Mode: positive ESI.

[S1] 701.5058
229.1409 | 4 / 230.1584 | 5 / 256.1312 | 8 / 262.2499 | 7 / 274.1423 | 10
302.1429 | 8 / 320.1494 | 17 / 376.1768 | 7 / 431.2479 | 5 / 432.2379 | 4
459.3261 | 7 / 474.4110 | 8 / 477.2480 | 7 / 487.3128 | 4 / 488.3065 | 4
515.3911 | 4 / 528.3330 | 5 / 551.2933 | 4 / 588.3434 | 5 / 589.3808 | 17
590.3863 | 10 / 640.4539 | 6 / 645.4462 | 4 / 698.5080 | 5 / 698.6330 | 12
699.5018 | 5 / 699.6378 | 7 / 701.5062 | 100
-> Mass differences fit C4H8 to 645.4462. Retention 11.2 min.

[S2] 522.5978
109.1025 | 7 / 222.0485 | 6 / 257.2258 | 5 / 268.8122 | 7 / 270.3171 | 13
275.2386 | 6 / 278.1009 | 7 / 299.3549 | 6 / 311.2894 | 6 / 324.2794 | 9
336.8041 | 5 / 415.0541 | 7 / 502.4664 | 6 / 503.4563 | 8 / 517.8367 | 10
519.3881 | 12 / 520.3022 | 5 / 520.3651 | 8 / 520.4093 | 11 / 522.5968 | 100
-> Best ion formula, uncertain: C36H76N+. Retention 11.3 min.

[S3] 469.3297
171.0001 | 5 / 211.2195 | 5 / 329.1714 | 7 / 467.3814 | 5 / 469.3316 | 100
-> Best ion formula, uncertain: C28H46NaO4+. Retention 11.3 min.

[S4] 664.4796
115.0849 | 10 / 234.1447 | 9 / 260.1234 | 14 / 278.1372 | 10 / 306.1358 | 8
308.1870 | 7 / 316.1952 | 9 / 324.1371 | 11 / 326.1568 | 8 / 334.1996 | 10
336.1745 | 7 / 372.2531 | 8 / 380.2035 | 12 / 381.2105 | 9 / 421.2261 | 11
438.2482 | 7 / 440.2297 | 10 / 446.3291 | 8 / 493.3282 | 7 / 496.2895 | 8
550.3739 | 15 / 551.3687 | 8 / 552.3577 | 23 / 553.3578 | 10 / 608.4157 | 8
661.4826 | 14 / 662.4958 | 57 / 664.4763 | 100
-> Mass differences fit C4H8 to 608.4157. Retention 11.3 min.

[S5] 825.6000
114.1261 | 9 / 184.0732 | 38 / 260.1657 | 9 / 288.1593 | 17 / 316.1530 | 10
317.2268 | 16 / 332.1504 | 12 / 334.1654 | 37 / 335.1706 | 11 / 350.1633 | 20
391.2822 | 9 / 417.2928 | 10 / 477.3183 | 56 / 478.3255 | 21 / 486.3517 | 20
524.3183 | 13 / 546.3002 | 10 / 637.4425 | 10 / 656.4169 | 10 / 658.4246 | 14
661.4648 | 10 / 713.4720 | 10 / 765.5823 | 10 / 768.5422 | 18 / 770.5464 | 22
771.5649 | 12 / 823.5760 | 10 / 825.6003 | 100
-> Mass differences fit C2H4O2 to 765.5823. Retention 11.6 min.

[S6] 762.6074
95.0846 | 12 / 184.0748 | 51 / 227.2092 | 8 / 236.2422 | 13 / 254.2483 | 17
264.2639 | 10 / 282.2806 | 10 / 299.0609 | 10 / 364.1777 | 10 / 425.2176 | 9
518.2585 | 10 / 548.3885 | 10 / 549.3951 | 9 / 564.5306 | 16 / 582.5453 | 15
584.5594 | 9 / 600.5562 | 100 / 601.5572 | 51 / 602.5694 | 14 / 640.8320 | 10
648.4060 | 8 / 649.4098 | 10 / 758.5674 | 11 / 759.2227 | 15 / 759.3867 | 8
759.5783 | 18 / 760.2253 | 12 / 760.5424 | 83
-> Mass differences fit C6H10O5 to 600.5562, C6H12O6 to 582.5453. Retention 11.7 min.

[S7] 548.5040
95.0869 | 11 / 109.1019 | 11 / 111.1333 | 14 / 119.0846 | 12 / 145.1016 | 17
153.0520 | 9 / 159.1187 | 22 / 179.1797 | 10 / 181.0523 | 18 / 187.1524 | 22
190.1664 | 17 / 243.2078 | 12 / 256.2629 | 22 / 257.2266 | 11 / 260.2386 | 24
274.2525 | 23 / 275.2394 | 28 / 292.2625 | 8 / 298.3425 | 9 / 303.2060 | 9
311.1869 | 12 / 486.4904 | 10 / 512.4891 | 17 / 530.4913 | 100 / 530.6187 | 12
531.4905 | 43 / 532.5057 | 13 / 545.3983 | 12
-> Tentatively the lipid Cer 35:3;O2 (C35H65NO3, [M+H]+). Retention 12.0 min.
Assigned peaks: 95.0869 C7H11+ | 109.1019 C8H13+ | 119.0846 C9H11+ | 145.1016 C11H13+ | 179.1797 C13H23+ | 256.2629 C16H34NO+ | 257.2266 C19H29+ | 260.2386 C18H30N+ | 274.2525 C19H32N+ | 275.2394 C19H31O+ | 292.2625 C19H34NO+ | 530.4913 C35H64NO2+ (H2O lost)

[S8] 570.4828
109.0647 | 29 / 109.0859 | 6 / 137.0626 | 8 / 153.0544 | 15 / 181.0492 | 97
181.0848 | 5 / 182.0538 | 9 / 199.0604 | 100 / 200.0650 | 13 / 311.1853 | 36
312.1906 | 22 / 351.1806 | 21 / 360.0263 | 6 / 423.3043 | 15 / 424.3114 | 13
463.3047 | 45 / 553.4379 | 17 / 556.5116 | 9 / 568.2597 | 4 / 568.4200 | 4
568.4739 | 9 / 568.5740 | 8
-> Best ion formula, uncertain: C35H65NNaO3+. This ion alone may not settle the call. Retention 12.0 min.

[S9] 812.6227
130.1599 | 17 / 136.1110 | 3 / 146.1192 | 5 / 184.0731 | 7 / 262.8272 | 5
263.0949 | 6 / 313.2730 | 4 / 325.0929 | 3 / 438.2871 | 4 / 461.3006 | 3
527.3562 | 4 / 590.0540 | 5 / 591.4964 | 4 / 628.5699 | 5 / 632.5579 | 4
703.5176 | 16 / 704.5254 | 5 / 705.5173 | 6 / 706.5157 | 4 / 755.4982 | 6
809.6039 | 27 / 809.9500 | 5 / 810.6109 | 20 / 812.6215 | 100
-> Mass differences fit C6H12O6 to 632.5579. Low-mass fragments fit 130.1599 C8H20N+. Retention 12.6 min.

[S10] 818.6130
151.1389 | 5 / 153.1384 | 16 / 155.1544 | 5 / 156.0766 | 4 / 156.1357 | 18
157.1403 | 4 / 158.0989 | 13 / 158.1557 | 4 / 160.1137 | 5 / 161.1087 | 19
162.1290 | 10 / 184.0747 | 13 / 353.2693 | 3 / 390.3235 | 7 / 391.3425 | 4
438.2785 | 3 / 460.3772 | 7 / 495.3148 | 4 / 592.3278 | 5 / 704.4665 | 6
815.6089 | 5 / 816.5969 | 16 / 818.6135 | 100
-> Low-mass fragments fit 162.1290 C11H16N+, 160.1137 C11H14N+, 155.1544 C9H19N2+. Retention 12.8 min.

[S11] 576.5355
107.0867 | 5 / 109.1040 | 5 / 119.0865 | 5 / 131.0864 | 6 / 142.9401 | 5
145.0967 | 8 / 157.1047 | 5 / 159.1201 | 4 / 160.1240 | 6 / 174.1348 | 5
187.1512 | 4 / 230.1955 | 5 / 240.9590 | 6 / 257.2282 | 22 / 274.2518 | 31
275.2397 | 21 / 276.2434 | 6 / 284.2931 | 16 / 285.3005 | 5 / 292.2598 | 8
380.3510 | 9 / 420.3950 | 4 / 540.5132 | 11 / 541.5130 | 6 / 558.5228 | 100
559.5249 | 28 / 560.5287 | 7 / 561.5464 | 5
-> C37H70NO3+; most likely C37H69NO3 as [M+H]+. No structure assigned. Retention 12.8 min.
Assigned peaks: 107.0867 C8H11+ | 119.0865 C9H11+ | 131.0864 C10H11+ | 257.2282 C19H29+ | 274.2518 C19H32N+ | 275.2397 C19H31O+ | 284.2931 C18H38NO+ | 380.3510 C24H46NO2+ (C13H24O lost) | 540.5132 C37H66NO+ (2 H2O lost) | 558.5228 C37H68NO2+ (H2O lost)

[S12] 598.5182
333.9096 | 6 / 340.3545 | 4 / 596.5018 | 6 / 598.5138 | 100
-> Best ion formula, uncertain: C37H69NNaO3+. This ion alone may not settle the call. Retention 12.9 min.

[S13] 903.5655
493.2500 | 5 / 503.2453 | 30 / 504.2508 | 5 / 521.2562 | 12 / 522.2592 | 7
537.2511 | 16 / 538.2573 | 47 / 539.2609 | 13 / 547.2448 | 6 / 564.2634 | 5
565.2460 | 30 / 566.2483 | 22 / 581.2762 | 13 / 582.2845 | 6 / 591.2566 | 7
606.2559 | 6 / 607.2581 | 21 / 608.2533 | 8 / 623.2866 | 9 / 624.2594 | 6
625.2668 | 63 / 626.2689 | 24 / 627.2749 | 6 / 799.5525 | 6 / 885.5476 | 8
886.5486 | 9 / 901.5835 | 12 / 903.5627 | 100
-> Best ion formula, uncertain: C55H75N4O7+. Retention 13.4 min.
Possible structures for C55H74N4O7 [M+H]+ (probability): C=Cc1c(C)c2cc3nc(c4c5nc(cc6[nH]c(cc1[nH]2)c(C)c6CC)C(C)=C5C(=O)OC4(O)C(=O)OC)C(CCC(=O)OCC=C(C)CCCC(C)CCCC(C)CCCC(C)C)C3C (0.26) | CCC1=C(C)C2=NC1=CC1=C(C)C3=C(O)C(O)(C(=O)OC)C(=C4NC(=CC5=NC(=C2)C(C(C)=O)=C5C)C(C)C4CCC(=O)OCC=C(C)CCCC(C)CCCC(C)CCCC(C)C)C3=N1 (0.13) | other (0.61)
Assigned peaks: 522.2592 C29H36N3O6+ | 537.2511 C32H33N4O4+ | 565.2460 C33H33N4O5+ | 581.2762 C34H37N4O5+ | 582.2845 C36H40NO6+ | 591.2566 C35H35N4O5+ | 607.2581 C35H35N4O6+ | 623.2866 C36H39N4O6+ | 625.2668 C35H37N4O7+ | 885.5476 C55H73N4O6+ (H2O lost) | 903.5627 C55H75N4O7+ (precursor)

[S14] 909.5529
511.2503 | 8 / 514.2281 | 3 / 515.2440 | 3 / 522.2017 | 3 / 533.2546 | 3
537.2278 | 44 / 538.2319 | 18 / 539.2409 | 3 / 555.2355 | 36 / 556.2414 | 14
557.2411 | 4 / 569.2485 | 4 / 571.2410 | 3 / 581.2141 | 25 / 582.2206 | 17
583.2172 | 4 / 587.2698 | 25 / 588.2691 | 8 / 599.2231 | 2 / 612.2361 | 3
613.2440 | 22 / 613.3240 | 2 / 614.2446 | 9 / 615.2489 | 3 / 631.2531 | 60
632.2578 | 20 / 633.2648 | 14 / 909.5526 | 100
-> Best ion formula, uncertain: C55H74N4NaO6+. Retention 13.6 min.
Assigned peaks: 555.2355 C33H32N4NaO3+ | 569.2485 C37H33N2O4+ | 581.2141 C34H30N4NaO4+ | 587.2698 C36H35N4O4+ | 588.2691 C36H39NNaO5+ | 599.2231 C34H32N4NaO5+ | 612.2361 C37H35NNaO6+ | 613.2440 C35H34N4NaO5+ | 633.2648 C35H38N4NaO6+ | 909.5526 C55H74N4NaO6+ (precursor)

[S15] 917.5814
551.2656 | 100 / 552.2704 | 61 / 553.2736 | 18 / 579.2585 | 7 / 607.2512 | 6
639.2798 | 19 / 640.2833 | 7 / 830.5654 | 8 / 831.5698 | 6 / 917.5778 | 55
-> Best ion formula, uncertain: C56H77N4O7+. Retention 13.7 min.
Possible structures for C56H76N4O7 [M+H]+ (probability): C=Cc1c(C)c2cc3nc(c4c5nc(cc6[nH]c(cc1[nH]2)c(C)c6CC)C(C)=C5C(=O)OC4(OC)C(=O)OC)C(CCC(=O)OCC=C(C)CCCC(C)CCCC(C)CCCC(C)C)C3C (0.17) | C=Cc1c2[nH]c(c1C)C=C1N=C(C(=C(O)C(=O)OC)C3=NC(=CC4=NC(=C2)C(C)=C4CC)C(C)=C3C(=O)OC)C(CCC(=O)OCC=C(C)CCCC(C)CCCC(C)CCCC(C)C)C1C (0.06) | other (0.77)
Assigned peaks: 551.2656 C33H35N4O4+ | 552.2704 C30H38N3O7+ | 579.2585 C34H35N4O5+ | 639.2798 C36H39N4O7+ | 917.5778 C56H77N4O7+ (precursor)

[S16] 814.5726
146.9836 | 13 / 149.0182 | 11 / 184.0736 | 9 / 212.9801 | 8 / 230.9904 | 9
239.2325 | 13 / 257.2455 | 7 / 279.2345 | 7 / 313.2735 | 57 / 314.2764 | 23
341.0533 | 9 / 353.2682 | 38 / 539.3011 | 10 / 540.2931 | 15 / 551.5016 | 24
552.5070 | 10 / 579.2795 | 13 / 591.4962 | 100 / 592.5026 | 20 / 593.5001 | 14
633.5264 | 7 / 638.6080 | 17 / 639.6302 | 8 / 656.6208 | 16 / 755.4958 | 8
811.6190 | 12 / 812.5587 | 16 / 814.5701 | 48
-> Best ion formula, uncertain: C46H82NNaO7P+. This ion alone may not settle the call. Retention 14.2 min.

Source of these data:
Species: Tunicata
Acquired on: Bruker Maxis qTOF
Preparation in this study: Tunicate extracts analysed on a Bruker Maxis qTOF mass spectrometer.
Sample: setting: South Africa marine collection; material: tunicate extract; method: Bruker Maxis qTOF
Study: South African Tunicate Collection
